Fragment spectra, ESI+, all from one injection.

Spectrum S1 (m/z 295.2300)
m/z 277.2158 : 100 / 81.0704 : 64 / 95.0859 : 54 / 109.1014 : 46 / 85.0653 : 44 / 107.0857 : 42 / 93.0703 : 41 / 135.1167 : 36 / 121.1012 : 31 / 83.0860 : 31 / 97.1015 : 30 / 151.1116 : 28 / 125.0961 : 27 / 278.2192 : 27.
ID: Small ions: 95.0859 C7H11+, 93.0703 C7H9+, 85.0653 C5H9O+, 83.0860 C6H11+, 81.0704 C6H9+. Observed at 4.3 min.

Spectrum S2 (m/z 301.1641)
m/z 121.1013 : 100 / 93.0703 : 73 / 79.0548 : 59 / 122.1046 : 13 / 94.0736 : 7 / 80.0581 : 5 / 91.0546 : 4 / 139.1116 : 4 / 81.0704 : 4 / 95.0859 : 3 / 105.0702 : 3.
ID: Ion C15H25O6+, likely [M+H]+ of C15H24O6; structure open. Confidence 0.90. Observed at 4.3 min.
Fragment ions: 121.1013 C9H13+; 93.0703 C7H9+; 91.0546 C7H7+; 79.0548 C6H7+

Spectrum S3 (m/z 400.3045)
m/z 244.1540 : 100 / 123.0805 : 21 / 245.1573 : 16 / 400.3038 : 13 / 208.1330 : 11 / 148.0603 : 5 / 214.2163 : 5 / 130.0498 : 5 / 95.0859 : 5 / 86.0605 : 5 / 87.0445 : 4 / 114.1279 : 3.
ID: Best ion formula, uncertain: C22H42NO5+. A better scan would help confirm this. Confidence 0.78. Observed at 4.3 min.
Fragment ions: 400.3038 precursor; 244.1540 C12H22NO4+; 214.2163 C13H28NO+; 208.1330 C12H18NO2+; 148.0603 C5H10NO4+; 130.0498 C5H8NO3+; 123.0805 C8H11O+; 95.0859 C7H11+; 86.0605 C4H8NO+

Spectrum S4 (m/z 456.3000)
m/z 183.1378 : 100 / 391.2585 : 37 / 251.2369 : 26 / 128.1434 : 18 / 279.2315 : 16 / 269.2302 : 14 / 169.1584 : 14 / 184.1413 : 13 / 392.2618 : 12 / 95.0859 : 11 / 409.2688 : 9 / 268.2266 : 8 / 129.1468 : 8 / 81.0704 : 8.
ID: Small ions: 128.1434 C8H18N+, 95.0859 C7H11+, 81.0704 C6H9+. Observed at 4.3 min.

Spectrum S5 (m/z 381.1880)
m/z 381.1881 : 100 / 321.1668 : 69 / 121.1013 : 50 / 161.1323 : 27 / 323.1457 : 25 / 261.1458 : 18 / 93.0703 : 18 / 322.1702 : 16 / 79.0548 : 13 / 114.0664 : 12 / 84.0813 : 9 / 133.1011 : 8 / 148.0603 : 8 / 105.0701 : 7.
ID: Formula candidates: C16H25N6O5+ (score 0.12, explains 91%). Precursor loses C2H4O2 to 321.1668. Small ions: 161.1323 C12H17+, 121.1013 C9H13+, 114.0664 C4H8N3O+, 105.0701 C8H9+, 93.0703 C7H9+, 84.0813 C5H10N+, 79.0548 C6H7+. Observed at 4.3 min.

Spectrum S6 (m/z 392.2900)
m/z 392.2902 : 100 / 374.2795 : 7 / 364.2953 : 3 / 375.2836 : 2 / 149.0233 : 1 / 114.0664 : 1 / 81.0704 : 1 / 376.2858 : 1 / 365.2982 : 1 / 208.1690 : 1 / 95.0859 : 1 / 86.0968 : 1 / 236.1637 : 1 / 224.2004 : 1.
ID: Best ion formula, uncertain: C22H38N3O3+. Confidence 0.76. Observed at 4.3 min.
Fragment ions: 392.2902 precursor; 374.2795 C22H36N3O2+; 364.2953 C21H38N3O2+; 224.2004 C14H26NO+; 208.1690 C13H22NO+; 149.0233 C8H5O3+; 114.0664 C4H8N3O+; 95.0859 C7H11+; 86.0968 C5H12N+; 81.0704 C6H9+

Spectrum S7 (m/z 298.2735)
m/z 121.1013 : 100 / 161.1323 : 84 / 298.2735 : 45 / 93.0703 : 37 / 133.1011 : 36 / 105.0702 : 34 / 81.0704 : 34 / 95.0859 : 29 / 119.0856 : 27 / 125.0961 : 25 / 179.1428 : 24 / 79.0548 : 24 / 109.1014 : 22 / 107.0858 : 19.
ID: The ion is C18H36NO2+. A better scan would help confirm this. Confidence 0.97. Observed at 4.3 min.
Fragment ions: 298.2735 precursor; 161.1323 C12H17+; 125.0961 C8H13O+; 121.1013 C9H13+; 119.0856 C9H11+; 109.1014 C8H13+; 107.0858 C8H11+; 105.0702 C8H9+; 95.0859 C7H11+; 93.0703 C7H9+; 81.0704 C6H9+; 79.0548 C6H7+

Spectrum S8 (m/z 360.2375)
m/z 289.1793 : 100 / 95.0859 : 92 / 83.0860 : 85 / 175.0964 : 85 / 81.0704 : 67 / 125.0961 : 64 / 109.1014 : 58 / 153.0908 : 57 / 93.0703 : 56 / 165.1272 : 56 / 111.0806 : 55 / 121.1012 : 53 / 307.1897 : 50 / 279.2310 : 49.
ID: Best ion formula, uncertain: C18H34NO6+. Confidence 0.74. Observed at 4.3 min.
Fragment ions: 307.1897 C18H27O4+; 289.1793 C18H25O3+; 175.0964 C8H15O4+; 165.1272 C11H17O+; 153.0908 C9H13O2+; 125.0961 C8H13O+; 121.1012 C9H13+; 111.0806 C7H11O+; 109.1014 C8H13+; 95.0859 C7H11+; 93.0703 C7H9+; 83.0860 C6H11+; 81.0704 C6H9+

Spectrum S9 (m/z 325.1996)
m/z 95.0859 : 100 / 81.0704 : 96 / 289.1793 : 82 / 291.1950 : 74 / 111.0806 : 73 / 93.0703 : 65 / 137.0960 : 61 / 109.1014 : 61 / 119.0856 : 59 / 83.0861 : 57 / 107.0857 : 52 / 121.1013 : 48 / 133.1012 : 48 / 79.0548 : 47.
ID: Precursor loses 2 H2O to 289.1793. Small ions: 121.1013 C9H13+, 119.0856 C9H11+, 111.0806 C7H11O+, 109.1014 C8H13+, 107.0857 C8H11+, 95.0859 C7H11+, 93.0703 C7H9+, 83.0861 C6H11+, 81.0704 C6H9+, 79.0548 C6H7+. Observed at 4.4 min.

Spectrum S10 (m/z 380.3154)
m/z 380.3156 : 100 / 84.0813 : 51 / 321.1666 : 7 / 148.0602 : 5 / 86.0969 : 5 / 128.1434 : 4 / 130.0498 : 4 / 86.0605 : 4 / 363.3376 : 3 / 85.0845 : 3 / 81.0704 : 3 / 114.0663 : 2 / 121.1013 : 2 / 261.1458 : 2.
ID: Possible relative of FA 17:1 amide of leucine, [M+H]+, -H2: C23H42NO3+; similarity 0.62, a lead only. Formula candidates: C23H42NO3+ (score 0.66, explains 71%). Top candidate: [M+H]+ of C23H41NO3. If C23H42NO3+: assigned ions: 130.0498 C5H8NO3+, 128.1434 C8H18N+, 121.1013 C9H13+, 86.0969 C5H12N+, 86.0605 C4H8NO+, 84.0813 C5H10N+, 81.0704 C6H9+. Observed at 4.4 min.

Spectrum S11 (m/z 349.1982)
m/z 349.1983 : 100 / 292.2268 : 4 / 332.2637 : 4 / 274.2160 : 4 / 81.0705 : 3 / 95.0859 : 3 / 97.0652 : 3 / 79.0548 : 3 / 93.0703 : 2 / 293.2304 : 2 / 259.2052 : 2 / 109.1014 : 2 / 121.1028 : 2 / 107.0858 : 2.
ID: Small ions: 109.1014 C8H13+, 107.0858 C8H11+, 97.0652 C6H9O+, 95.0859 C7H11+, 93.0703 C7H9+, 81.0705 C6H9+, 79.0548 C6H7+. Observed at 4.4 min.

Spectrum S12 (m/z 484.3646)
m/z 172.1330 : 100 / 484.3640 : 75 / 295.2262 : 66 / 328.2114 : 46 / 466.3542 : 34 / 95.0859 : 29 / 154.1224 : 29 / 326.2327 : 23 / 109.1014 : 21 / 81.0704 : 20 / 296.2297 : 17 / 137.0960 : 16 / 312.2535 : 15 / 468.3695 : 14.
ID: Formula candidates: C27H50NO6+ (score 0.79, explains 85%). Top candidate: [M+H]+ of C27H49NO6. If C27H50NO6+: peaks explained: 466.3542 C27H48NO5+, 328.2114 C17H30NO5+, 326.2327 C18H32NO4+, 312.2535 C18H34NO3+, 295.2262 C18H31O3+, 172.1330 C9H18NO2+, 154.1224 C9H16NO+, 137.0960 C9H13O+, 109.1014 C8H13+, 95.0859 C7H11+, 81.0704 C6H9+. Precursor loses H2O to 466.3542. Observed at 4.5 min.

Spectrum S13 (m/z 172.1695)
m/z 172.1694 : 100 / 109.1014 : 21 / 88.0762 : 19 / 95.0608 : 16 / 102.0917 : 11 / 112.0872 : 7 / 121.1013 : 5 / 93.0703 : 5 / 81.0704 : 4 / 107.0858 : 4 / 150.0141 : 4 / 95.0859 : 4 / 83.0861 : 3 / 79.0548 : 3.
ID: Ion C10H22NO+, likely [M+H]+ of C10H21NO; structure open. Confidence 0.80. Observed at 4.5 min.
Ranked candidates for C10H21NO [M+H]+: 21% Decanamide, CCCCCCCCCC(N)=O; 3% 2,7-dimethyloctanamide, CC(C)CCCCC(C)C(N)=O; 76% none of these
Fragment ions: 172.1694 precursor; 109.1014 C8H13+; 102.0917 C5H12NO+; 95.0859 C7H11+; 93.0703 C7H9+; 88.0762 C4H10NO+; 83.0861 C6H11+; 81.0704 C6H9+; 79.0548 C6H7+

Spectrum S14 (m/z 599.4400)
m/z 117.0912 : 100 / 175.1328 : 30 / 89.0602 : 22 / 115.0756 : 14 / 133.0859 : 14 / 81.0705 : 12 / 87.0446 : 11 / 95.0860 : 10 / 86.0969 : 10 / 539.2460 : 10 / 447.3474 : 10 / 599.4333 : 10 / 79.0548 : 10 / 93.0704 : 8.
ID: Small ions: 117.0912 C6H13O2+, 115.0756 C6H11O2+, 95.0860 C7H11+, 93.0704 C7H9+, 89.0602 C4H9O2+, 87.0446 C4H7O2+, 86.0969 C5H12N+, 81.0705 C6H9+, 79.0548 C6H7+. Observed at 4.5 min.

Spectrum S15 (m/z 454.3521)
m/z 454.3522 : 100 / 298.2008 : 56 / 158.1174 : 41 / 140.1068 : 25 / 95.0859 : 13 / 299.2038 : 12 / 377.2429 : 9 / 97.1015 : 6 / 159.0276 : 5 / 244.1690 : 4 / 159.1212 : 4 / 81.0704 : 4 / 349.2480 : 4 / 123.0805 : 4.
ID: Formula candidates: C26H48NO5+ (score 0.83, explains 65%). If C26H48NO5+: peaks explained: 298.2008 C16H28NO4+, 244.1690 C16H22NO+, 158.1174 C8H16NO2+, 140.1068 C8H14NO+, 123.0805 C8H11O+, 97.1015 C7H13+, 95.0859 C7H11+, 81.0704 C6H9+. Observed at 4.5 min.

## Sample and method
Organism or sample type: Homo sapiens
Instrument: Q Exactive
Preparation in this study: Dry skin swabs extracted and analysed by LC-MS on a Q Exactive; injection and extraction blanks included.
Clinical group: post rupture
Time: 18 days since placement
Material: skin swab, left hip (dry swab)
Data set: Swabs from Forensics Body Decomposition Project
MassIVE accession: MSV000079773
